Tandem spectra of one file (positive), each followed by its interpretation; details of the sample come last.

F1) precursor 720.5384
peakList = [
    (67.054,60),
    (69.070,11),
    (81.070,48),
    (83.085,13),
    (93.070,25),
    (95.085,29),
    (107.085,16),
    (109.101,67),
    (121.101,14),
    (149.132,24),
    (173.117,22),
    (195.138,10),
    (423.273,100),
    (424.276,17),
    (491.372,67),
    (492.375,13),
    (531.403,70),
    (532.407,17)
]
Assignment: Ion C42H74NO8+, likely [M+NH4]+ of C42H70O8; structure open. Confidence 0.76. Eluted at 9.9 min.
Annotated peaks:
m/z 67.054 C5H7+
m/z 69.070 C5H9+
m/z 81.070 C6H9+
m/z 83.085 C6H11+
m/z 93.070 C7H9+
m/z 95.085 C7H11+
m/z 107.085 C8H11+
m/z 109.101 C8H13+
m/z 121.101 C9H13+
m/z 149.132 C11H17+
m/z 173.117 C9H17O3+
m/z 195.138 C12H19O2+
m/z 423.273 C24H39O6+
m/z 491.372 C30H51O5+
m/z 531.403 C33H55O5+

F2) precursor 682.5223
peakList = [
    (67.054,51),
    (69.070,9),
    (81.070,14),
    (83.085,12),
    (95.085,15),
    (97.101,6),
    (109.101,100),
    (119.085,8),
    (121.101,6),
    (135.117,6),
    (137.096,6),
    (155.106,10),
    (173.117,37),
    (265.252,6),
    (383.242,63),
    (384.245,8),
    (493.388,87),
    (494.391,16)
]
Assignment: Best ion formula, uncertain: C39H72NO8+. Eluted at 9.9 min.
Annotated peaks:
m/z 67.054 C5H7+
m/z 69.070 C5H9+
m/z 81.070 C6H9+
m/z 83.085 C6H11+
m/z 95.085 C7H11+
m/z 97.101 C7H13+
m/z 109.101 C8H13+
m/z 119.085 C9H11+
m/z 121.101 C9H13+
m/z 135.117 C10H15+
m/z 137.096 C9H13O+
m/z 155.106 C9H15O2+
m/z 173.117 C9H17O3+
m/z 265.252 C18H33O+
m/z 383.242 C21H35O6+
m/z 493.388 C30H53O5+

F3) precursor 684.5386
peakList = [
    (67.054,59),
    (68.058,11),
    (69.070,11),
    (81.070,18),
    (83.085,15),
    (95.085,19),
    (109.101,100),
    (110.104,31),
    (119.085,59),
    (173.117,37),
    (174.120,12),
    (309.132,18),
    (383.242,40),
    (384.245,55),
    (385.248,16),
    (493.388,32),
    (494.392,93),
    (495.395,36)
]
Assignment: Best ion formula, uncertain: C39H74NO8+. Eluted at 9.9 min.
Annotated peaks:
m/z 67.054 C5H7+
m/z 69.070 C5H9+
m/z 81.070 C6H9+
m/z 83.085 C6H11+
m/z 95.085 C7H11+
m/z 109.101 C8H13+
m/z 119.085 C9H11+
m/z 173.117 C9H17O3+
m/z 309.132 C16H21O6+
m/z 383.242 C21H35O6+
m/z 493.388 C30H53O5+

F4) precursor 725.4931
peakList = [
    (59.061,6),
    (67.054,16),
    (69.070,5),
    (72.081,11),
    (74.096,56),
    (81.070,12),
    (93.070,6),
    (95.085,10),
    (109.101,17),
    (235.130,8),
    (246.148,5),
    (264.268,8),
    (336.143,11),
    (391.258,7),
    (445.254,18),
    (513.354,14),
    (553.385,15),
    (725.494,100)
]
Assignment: Best ion formula, uncertain: C42H70NaO8+. Another ion of the same compound would help confirm this. Confidence 0.72. Eluted at 9.9 min.
Annotated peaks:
m/z 67.054 C5H7+
m/z 69.070 C5H9+
m/z 81.070 C6H9+
m/z 93.070 C7H9+
m/z 95.085 C7H11+
m/z 109.101 C8H13+
m/z 235.130 C12H20NaO3+
m/z 445.254 C24H38NaO6+
m/z 513.354 C30H50NaO5+
m/z 553.385 C33H54NaO5+
m/z 725.494 C42H70NaO8+ (precursor)

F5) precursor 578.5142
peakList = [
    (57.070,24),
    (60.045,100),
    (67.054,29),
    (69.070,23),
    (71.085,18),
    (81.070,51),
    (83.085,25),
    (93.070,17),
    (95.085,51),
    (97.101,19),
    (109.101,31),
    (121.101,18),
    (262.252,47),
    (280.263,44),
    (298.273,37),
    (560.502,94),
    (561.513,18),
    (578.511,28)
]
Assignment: Best ion formula, uncertain: C36H68NO4+. Confidence 0.78. Eluted at 9.8 min.
Annotated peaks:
m/z 57.070 C4H9+
m/z 60.045 C2H6NO+
m/z 67.054 C5H7+
m/z 69.070 C5H9+
m/z 71.085 C5H11+
m/z 81.070 C6H9+
m/z 83.085 C6H11+
m/z 93.070 C7H9+
m/z 95.085 C7H11+
m/z 97.101 C7H13+
m/z 109.101 C8H13+
m/z 121.101 C9H13+
m/z 262.252 C18H32N+
m/z 280.263 C18H34NO+
m/z 298.273 C18H36NO2+
m/z 560.502 C36H66NO3+ (loss of H2O)
m/z 578.511 C36H68NO4+ (precursor)

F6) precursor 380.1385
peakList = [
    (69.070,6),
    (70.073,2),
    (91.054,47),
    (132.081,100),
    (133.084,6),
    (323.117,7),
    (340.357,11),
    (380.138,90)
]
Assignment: [M+H]+ of C24H17N3O2, probably Benzomalvin B, CN1C(=O)c2ccccc2-n2c(nc3ccccc3c2=O)C1=Cc1ccccc1. Likely class: Pyrimidodiazepines. Confidence 0.73. Eluted at 9.8 min.
Chance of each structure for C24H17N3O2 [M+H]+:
Benzomalvin B, CN1C(=O)c2ccccc2-n2c(nc3ccccc3c2=O)C1=Cc1ccccc1: 0.73
none of these: 0.27
Annotated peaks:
m/z 91.054 C7H7+ benzyl/tropylium
m/z 132.081 C9H10N+
m/z 323.117 C22H15N2O+ (loss of C2H3NO)
m/z 380.138 C24H18N3O2+ (precursor)

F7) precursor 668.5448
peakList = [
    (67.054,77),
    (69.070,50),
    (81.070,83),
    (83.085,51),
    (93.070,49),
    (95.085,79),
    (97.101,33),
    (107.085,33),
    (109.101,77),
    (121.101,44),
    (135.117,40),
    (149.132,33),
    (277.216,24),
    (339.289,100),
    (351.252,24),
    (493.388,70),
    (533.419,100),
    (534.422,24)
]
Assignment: Best ion formula, uncertain: C39H74NO7+. Confidence 0.85. Eluted at 9.8 min.
Annotated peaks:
m/z 67.054 C5H7+
m/z 69.070 C5H9+
m/z 81.070 C6H9+
m/z 83.085 C6H11+
m/z 93.070 C7H9+
m/z 95.085 C7H11+
m/z 97.101 C7H13+
m/z 107.085 C8H11+
m/z 109.101 C8H13+
m/z 121.101 C9H13+
m/z 135.117 C10H15+
m/z 149.132 C11H17+
m/z 277.216 C18H29O2+
m/z 339.289 C21H39O3+
m/z 351.252 C21H35O4+
m/z 493.388 C30H53O5+

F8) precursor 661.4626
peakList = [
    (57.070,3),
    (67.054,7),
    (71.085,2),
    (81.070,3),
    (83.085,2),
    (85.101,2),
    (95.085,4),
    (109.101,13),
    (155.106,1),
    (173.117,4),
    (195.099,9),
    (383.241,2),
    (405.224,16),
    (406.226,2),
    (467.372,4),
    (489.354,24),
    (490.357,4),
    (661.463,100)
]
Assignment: Best ion formula, uncertain: C37H66NaO8+. Eluted at 9.8 min.
Annotated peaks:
m/z 57.070 C4H9+
m/z 67.054 C5H7+
m/z 71.085 C5H11+
m/z 81.070 C6H9+
m/z 83.085 C6H11+
m/z 85.101 C6H13+
m/z 95.085 C7H11+
m/z 109.101 C8H13+
m/z 155.106 C9H15O2+
m/z 173.117 C9H17O3+
m/z 195.099 C9H16NaO3+
m/z 383.241 C21H35O6+
m/z 405.224 C21H34NaO6+
m/z 467.372 C28H51O5+
m/z 489.354 C28H50NaO5+
m/z 661.463 C37H66NaO8+ (precursor)

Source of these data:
Source: Alternaria
Acquired on: Q Exactive
Sample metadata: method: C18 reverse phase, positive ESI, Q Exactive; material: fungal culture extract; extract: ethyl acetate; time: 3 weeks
Title: Chemical and Genetic Fungal Diversity
Keywords: LCMS, ALTERNARIA
